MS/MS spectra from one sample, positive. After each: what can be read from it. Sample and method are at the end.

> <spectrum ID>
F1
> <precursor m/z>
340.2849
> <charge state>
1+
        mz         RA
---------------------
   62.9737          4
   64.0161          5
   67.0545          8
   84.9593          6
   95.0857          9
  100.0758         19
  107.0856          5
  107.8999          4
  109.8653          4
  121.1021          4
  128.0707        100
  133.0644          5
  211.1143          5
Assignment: C20H38NO3+; most likely C20H37NO3 as [M+H]+. No structure assigned. Observed at 5.7 min.
Assigned peaks: 67.0545 C5H7+; 95.0857 C7H11+; 100.0758 C5H10NO+; 107.0856 C8H11+; 121.1021 C9H13+; 128.0707 C6H10NO2+; 133.0644 C9H9O+

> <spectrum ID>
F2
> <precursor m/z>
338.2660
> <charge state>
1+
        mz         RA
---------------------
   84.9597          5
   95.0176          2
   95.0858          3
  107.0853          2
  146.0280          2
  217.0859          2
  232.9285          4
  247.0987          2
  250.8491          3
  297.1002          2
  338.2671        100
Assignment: Best ion formula, uncertain: C18H37NNaO3+. This ion alone may not settle the call. Observed at 5.3 min.

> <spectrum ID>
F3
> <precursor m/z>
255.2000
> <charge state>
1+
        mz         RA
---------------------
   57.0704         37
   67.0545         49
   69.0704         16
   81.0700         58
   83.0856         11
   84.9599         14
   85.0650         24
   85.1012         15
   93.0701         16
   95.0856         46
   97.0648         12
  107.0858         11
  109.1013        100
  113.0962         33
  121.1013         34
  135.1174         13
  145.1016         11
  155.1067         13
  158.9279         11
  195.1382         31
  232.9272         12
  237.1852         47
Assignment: No formula scored well. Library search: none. Observed at 5.3 min.

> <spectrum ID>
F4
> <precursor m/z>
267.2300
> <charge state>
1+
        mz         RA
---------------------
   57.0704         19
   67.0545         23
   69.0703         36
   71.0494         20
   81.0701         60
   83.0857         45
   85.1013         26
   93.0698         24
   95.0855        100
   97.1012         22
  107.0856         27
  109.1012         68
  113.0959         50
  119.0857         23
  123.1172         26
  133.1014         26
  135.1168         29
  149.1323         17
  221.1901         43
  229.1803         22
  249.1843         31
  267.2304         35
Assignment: Low-mass fragments fit 149.1323 C11H17+, 135.1168 C10H15+, 113.0959 C7H13O+, 109.1012 C8H13+, 107.0856 C8H11+, 97.1012 C7H13+, 95.0855 C7H11+, 93.0698 C7H9+, 85.1013 C6H13+, 67.0545 C5H7+, 57.0704 C4H9+. No formula scored well. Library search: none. Observed at 5.5 min.

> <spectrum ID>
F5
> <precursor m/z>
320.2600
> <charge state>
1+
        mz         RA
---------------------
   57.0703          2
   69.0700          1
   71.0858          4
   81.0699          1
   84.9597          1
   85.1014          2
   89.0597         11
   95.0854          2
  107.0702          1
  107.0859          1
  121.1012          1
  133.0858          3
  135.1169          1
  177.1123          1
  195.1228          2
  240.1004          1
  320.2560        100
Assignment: Low-mass fragments fit 135.1169 C10H15+, 121.1012 C9H13+, 95.0854 C7H11+, 89.0597 C4H9O2+, 85.1014 C6H13+, 81.0699 C6H9+, 71.0858 C5H11+, 69.0700 C5H9+, 57.0703 C4H9+. Possible markers: 89.0597 (polyethylene glycol unit). No formula scored well. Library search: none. Observed at 5.9 min.

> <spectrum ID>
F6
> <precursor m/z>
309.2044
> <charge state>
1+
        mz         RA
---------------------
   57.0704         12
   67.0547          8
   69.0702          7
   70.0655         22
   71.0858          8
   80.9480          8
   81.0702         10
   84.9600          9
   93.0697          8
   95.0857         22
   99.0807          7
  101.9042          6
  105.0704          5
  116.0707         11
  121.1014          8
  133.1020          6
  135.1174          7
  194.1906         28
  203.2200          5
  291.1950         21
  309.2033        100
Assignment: Losses from the precursor: H2O to 291.1950. Low-mass fragments fit 121.1014 C9H13+, 116.0707 C5H10NO2+, 105.0704 C8H9+, 99.0807 C6H11O+, 95.0857 C7H11+, 93.0697 C7H9+, 81.0702 C6H9+, 71.0858 C5H11+, 70.0655 C4H8N+, 69.0702 C5H9+, 67.0547 C5H7+, 57.0704 C4H9+. Possible markers: 70.0655 (proline immonium). No formula scored well. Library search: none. Observed at 5.3 min.

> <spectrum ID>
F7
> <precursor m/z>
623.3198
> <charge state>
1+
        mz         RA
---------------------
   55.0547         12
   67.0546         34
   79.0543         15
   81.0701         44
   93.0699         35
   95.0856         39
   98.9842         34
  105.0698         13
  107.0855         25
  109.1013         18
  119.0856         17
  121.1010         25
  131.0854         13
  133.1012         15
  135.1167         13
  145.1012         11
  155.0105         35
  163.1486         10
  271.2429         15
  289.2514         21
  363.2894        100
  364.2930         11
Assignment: Likely the lipid LPI 20:3 (C29H51O12P, [M+H]+). Observed at 6.2 min.
Assigned peaks: 55.0547 C4H7+; 67.0546 C5H7+; 79.0543 C6H7+; 81.0701 C6H9+; 93.0699 C7H9+; 95.0856 C7H11+; 98.9842 H4O4P+; 105.0698 C8H9+; 107.0855 C8H11+; 109.1013 C8H13+; 119.0856 C9H11+; 121.1010 C9H13+; 131.0854 C10H11+; 133.1012 C10H13+; 135.1167 C10H15+; 145.1012 C11H13+; 155.0105 C3H8O5P+; 163.1486 C12H19+; 271.2429 C20H31+; 363.2894 C23H39O3+

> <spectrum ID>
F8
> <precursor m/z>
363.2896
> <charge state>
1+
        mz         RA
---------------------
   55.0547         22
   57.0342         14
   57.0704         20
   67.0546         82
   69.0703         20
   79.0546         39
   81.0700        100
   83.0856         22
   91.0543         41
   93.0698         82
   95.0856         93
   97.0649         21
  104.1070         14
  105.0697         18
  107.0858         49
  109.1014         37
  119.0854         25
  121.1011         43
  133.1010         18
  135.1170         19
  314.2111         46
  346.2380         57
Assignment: C23H39O3+; most likely C23H40O4 as [M+H-H2O]+. No structure assigned. Observed at 6.2 min.
Assigned peaks: 55.0547 C4H7+; 57.0342 C3H5O+; 57.0704 C4H9+; 67.0546 C5H7+; 69.0703 C5H9+; 79.0546 C6H7+; 81.0700 C6H9+; 83.0856 C6H11+; 91.0543 C7H7+; 93.0698 C7H9+; 95.0856 C7H11+; 97.0649 C6H9O+; 105.0697 C8H9+; 107.0858 C8H11+; 109.1014 C8H13+; 119.0854 C9H11+; 121.1011 C9H13+; 133.1010 C10H13+; 135.1170 C10H15+

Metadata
Organism: Mus musculus
MS platform: Q Exactive
Method: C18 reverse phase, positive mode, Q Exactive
Material: serum
Strain: C57BL/6N
Extract: methanol-water (4:1)
Study: ONR Primary - plasma
Accession: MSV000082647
